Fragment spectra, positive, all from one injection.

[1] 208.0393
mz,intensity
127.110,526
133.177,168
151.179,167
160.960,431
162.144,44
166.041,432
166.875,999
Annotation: Likely inorganic or metal-containing ion. A better scan would help confirm this. Estimated probability 0.78. It comes off at 13.0 min.

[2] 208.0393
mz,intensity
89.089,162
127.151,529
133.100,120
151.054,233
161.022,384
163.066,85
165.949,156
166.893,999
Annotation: Likely inorganic or metal-containing ion. A better scan would help confirm this. Estimated probability 0.78. It comes off at 13.0 min.

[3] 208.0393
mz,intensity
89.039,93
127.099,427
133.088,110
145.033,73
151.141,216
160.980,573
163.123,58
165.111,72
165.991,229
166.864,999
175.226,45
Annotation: Likely inorganic or metal-containing ion. A better scan would help confirm this. Estimated probability 0.78. It comes off at 13.2 min.

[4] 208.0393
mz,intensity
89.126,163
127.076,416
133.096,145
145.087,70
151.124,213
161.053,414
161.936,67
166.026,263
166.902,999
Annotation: Likely inorganic or metal-containing ion. A better scan would help confirm this. Estimated probability 0.77. It comes off at 13.2 min.

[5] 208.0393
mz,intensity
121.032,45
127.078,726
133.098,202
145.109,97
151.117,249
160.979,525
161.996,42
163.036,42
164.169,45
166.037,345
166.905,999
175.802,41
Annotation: Likely inorganic or metal-containing ion. A better scan would help confirm this. Estimated probability 0.78. It comes off at 13.1 min.

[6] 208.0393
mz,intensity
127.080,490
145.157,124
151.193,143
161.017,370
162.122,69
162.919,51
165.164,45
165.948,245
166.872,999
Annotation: Likely inorganic or metal-containing ion. A better scan would help confirm this. Estimated probability 0.77. It comes off at 13.2 min.

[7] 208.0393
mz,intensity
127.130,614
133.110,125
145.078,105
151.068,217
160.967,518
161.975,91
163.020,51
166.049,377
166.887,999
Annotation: Likely inorganic or metal-containing ion. A better scan would help confirm this. Estimated probability 0.78. It comes off at 13.2 min.

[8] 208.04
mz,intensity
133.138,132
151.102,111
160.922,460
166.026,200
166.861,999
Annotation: Likely inorganic or metal-containing ion. A better scan would help confirm this. Estimated probability 0.70. It comes off at 13.1 min.

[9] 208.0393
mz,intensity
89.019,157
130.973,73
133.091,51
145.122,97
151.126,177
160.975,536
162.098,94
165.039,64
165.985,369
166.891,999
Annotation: Likely inorganic or metal-containing ion. A better scan would help confirm this. Estimated probability 0.77. It comes off at 13.1 min.

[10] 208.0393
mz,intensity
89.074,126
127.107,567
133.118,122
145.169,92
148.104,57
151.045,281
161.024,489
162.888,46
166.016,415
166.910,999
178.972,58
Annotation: Likely inorganic or metal-containing ion. A better scan would help confirm this. Estimated probability 0.78. It comes off at 13.0 min.

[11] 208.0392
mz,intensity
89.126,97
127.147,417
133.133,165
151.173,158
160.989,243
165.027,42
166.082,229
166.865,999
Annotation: Likely inorganic or metal-containing ion. A better scan would help confirm this. Estimated probability 0.78. It comes off at 13.1 min.

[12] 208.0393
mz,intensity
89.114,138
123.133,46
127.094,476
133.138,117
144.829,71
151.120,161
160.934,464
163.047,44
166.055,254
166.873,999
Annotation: Likely inorganic or metal-containing ion. A better scan would help confirm this. Estimated probability 0.78. It comes off at 13.1 min.

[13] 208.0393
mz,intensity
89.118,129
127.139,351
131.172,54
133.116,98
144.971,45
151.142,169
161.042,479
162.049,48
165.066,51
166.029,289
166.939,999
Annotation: Likely inorganic or metal-containing ion. A better scan would help confirm this. Estimated probability 0.78. It comes off at 13.2 min.

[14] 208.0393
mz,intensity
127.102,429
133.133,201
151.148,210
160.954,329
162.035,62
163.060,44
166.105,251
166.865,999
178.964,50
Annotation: Likely inorganic or metal-containing ion. A better scan would help confirm this. Estimated probability 0.78. It comes off at 13.0 min.

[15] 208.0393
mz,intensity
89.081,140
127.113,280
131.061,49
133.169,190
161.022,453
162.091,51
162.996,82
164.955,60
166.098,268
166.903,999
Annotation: Likely inorganic or metal-containing ion. A better scan would help confirm this. Estimated probability 0.78. It comes off at 13.3 min.

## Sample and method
Source: Thalassiosira pseudonana
Mass spectrometer: Thermo Scientific LTQ FT Ultra
Preparation in this study: Extracts reconstituted in 90:10 water:acetonitrile; reverse-phase Synergi Fusion-RP column; LTQ FT Ultra, ESI positive, m/z 100-1000.
Method: reverse phase LC, LTQ FT Ultra, ESI positive
Extract: 90:10 water:acetonitrile
Project: MetaboLights MTBLS144 - GNPS Dissolved organic matter produced by Thalassiosira pseudonana
Keywords: Thalassiosira pseudonana
